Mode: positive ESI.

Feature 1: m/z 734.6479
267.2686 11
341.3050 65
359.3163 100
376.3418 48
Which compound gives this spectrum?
A weak lead: MG 18:0, C21H42O4, [2M+NH4]+. Another ion of the same compound would help confirm this. Confidence 0.69. tR 3.7 min.
Assigned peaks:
  m/z 376.3418 C21H46NO4+
  m/z 359.3163 C21H43O4+
  m/z 341.3050 C21H41O3+
  m/z 267.2686 C18H35O+

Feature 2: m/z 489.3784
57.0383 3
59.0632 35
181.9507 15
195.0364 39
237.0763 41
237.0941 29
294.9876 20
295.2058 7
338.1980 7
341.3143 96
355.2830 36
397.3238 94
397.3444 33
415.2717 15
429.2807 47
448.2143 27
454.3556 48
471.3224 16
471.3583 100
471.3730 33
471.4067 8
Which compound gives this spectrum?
Ion formula probably C27H53O7+. Another ion of the same compound would help confirm this. tR 3.7 min.

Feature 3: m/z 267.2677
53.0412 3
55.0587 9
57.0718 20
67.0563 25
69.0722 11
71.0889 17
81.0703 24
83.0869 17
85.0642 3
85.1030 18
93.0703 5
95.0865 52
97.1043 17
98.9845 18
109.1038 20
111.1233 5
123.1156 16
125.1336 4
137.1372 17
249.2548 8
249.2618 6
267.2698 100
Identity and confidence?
Composition C18H35O+; not identified further. A better scan would help confirm this. tR 3.7 min.

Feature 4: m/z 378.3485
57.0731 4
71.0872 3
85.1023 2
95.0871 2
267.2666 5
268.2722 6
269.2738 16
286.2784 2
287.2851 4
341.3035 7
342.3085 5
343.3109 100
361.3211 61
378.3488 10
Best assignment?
Ion formula probably C21H46NO4+. What was isolated is the M+2 isotope of that ion. Confidence 0.52. tR 3.7 min.

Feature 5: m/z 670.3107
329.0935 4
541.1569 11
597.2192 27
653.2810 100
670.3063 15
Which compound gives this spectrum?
Tentative formulas, best first: C38H44N3O8+, score 0.16; C32H48NO14+, score 0.09. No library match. tR 3.8 min.

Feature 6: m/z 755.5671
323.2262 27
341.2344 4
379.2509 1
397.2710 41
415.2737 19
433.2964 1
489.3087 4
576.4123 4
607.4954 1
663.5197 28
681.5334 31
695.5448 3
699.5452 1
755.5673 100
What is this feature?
Tentative formulas, best first: C42H80N2O7P+, score 0.10. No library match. tR 3.9 min.

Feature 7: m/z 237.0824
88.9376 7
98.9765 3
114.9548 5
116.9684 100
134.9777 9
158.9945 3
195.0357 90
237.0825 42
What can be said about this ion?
Probably not a sample metabolite as such: calcium adduct ion, CaC8H21O3S+. Confidence 0.93. tR 4.0 min.

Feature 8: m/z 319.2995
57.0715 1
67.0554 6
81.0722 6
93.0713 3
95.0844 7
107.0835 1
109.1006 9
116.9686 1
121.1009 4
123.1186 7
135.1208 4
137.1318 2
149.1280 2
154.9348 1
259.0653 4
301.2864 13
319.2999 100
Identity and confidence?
Ion formula probably C22H39O+. A better scan would help confirm this. Confidence 0.87. tR 4.0 min.
Assigned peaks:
  m/z 319.2999 C22H39O+ precursor
  m/z 137.1318 C10H17+
  m/z 123.1186 C9H15+
  m/z 121.1009 C9H13+
  m/z 109.1006 C8H13+
  m/z 95.0844 C7H11+
  m/z 93.0713 C7H9+
  m/z 67.0554 C5H7+
  m/z 57.0715 C4H9+

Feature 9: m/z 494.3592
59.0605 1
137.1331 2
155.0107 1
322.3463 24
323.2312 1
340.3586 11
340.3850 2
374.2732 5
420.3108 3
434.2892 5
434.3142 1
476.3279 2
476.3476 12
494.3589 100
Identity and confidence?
Probably LPE O-20:1, C25H52NO6P, as [M+H]+. Confidence 0.87. tR 4.0 min.
Assigned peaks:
  m/z 494.3589 C25H53NO6P+ precursor
  m/z 476.3476 C25H51NO5P+
  m/z 340.3586 C22H46NO+
  m/z 322.3463 C22H44N+
  m/z 137.1331 C10H17+

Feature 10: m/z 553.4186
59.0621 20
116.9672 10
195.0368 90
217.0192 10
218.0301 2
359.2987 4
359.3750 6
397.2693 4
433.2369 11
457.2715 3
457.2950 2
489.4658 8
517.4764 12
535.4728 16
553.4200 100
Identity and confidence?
Composition C31H57N2O6+; not identified further. Another ion of the same compound would help confirm this. Some main peaks are unassigned, so the spectrum may be mixed. tR 4.0 min.

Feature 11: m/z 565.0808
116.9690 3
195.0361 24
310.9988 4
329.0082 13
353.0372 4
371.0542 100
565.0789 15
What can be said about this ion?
Tentative formulas, best first: C16H27N2O16P2+, score 0.17. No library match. tR 4.0 min.

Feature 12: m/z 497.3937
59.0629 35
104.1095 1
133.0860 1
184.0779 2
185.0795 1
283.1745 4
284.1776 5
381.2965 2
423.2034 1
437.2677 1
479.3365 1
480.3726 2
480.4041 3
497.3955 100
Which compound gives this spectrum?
Composition C28H53N2O5+; not identified further. Another ion of the same compound would help confirm this. tR 4.1 min.

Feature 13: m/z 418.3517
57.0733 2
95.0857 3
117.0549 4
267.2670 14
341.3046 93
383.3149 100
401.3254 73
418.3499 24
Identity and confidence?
Ion C23H48NO5+, likely [M+NH4]+ of C23H44O5; structure open. Confidence 0.99. tR 4.1 min.
Assigned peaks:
  m/z 418.3499 C23H48NO5+ precursor
  m/z 401.3254 C23H45O5+
  m/z 383.3149 C23H43O4+
  m/z 341.3046 C21H41O3+
  m/z 267.2670 C18H35O+
  m/z 117.0549 C5H9O3+

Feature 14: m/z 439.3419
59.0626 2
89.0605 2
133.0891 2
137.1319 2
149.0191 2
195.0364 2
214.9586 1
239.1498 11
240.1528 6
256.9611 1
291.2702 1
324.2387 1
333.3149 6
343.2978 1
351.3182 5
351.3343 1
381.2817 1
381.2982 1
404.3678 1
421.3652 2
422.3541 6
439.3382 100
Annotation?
Ion formula probably C26H47O5+. A better scan would help confirm this. tR 4.2 min.

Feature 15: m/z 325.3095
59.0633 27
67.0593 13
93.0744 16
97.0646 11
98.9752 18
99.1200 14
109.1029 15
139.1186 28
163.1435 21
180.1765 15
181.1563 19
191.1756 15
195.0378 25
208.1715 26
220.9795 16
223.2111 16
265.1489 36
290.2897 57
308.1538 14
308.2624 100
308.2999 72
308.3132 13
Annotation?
Ion formula probably C21H41O2+. A better scan would help confirm this. tR 4.2 min.

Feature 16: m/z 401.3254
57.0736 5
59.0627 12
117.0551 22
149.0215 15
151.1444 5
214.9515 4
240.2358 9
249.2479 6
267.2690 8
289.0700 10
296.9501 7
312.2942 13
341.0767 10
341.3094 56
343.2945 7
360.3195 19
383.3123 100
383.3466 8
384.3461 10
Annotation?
Composition C23H45O5+; not identified further. A better scan would help confirm this. tR 4.2 min.

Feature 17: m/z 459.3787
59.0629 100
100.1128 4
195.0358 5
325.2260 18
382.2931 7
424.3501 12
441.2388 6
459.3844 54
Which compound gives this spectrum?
Ion formula probably C25H51N2O5+. Another ion of the same compound would help confirm this. tR 4.2 min.

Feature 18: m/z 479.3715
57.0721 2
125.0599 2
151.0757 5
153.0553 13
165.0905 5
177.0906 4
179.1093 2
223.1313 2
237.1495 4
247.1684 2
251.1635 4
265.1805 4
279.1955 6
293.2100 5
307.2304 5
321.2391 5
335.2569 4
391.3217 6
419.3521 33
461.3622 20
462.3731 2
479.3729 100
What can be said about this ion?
Ion C29H51O5+, likely [M+H]+ of C29H50O5; structure open. Confidence 0.83. tR 4.2 min.
Assigned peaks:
  m/z 479.3729 C29H51O5+ precursor
  m/z 461.3622 C29H49O4+
  m/z 419.3521 C27H47O3+
  m/z 391.3217 C25H43O3+
  m/z 335.2569 C21H35O3+
  m/z 307.2304 C19H31O3+
  m/z 293.2100 C18H29O3+
  m/z 279.1955 C17H27O3+
  m/z 265.1805 C16H25O3+
  m/z 251.1635 C15H23O3+
  m/z 247.1684 C16H23O2+
  m/z 237.1495 C14H21O3+
  m/z 223.1313 C13H19O3+
  m/z 177.0906 C11H13O2+
  m/z 165.0905 C10H13O2+
  m/z 153.0553 C8H9O3+
  m/z 151.0757 C9H11O2+
  m/z 125.0599 C7H9O2+

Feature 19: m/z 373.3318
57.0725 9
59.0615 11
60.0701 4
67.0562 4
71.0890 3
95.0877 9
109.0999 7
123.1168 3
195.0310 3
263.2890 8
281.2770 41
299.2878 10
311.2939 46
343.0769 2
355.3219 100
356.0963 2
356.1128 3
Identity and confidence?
Ion formula probably C22H45O4+. A better scan would help confirm this. Confidence 0.81. tR 4.3 min.
Assigned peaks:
  m/z 355.3219 C22H43O3+
  m/z 311.2939 C20H39O2+
  m/z 109.0999 C8H13+

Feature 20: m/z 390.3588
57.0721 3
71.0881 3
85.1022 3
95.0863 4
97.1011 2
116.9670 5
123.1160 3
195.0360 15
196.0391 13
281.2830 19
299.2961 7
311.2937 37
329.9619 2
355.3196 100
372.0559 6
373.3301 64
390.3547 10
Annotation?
Ion C22H48NO4+, likely [M+NH4]+ of C22H44O4; structure open. Confidence 0.99. tR 4.3 min.
Assigned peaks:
  m/z 390.3547 C22H48NO4+ precursor
  m/z 373.3301 C22H45O4+
  m/z 355.3196 C22H43O3+
  m/z 311.2937 C20H39O2+
  m/z 299.2961 C19H39O2+
  m/z 281.2830 C19H37O+

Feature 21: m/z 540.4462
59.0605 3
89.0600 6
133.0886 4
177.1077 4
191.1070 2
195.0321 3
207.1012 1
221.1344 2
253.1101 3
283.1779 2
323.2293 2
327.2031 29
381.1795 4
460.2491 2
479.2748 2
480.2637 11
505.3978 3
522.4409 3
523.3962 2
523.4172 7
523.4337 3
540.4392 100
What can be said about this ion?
Losses from the precursor: H2O to 522.4409. Fragments with one fitting formula: 89.0600 C4H9O2+, 59.0605 C2H7N2+. Commonly read as 89.0600 (polyethylene glycol unit), though other structures fit. No formula scored well. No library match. tR 4.3 min.

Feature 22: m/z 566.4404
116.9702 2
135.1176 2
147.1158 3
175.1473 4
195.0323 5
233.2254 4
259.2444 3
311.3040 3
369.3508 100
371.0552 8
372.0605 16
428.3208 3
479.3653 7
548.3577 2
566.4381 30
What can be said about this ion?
Ion C33H60NO6+, likely [M+NH4]+ of C33H56O6; structure open. Confidence 0.72. tR 4.3 min.
Chance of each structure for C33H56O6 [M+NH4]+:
  cholesteryl galactoside, CC(C)CCCC(C)C1CCC2C3CC=C4CC(OC5OC(CO)C(O)C(O)C5O)CCC4(C)C3CCC12C, p=0.48
  something else, p=0.52
Assigned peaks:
  m/z 566.4381 C33H60NO6+ precursor
  m/z 369.3508 C27H45+

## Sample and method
Species: Homo sapiens
Method: positive mode QTOF
Material: fasted plasma
Clinical group: bipolar disorder (type I)
Project: Metabolomics Workbench ST000664 - GNPS - Nutritional Psychiatric Illness Studies
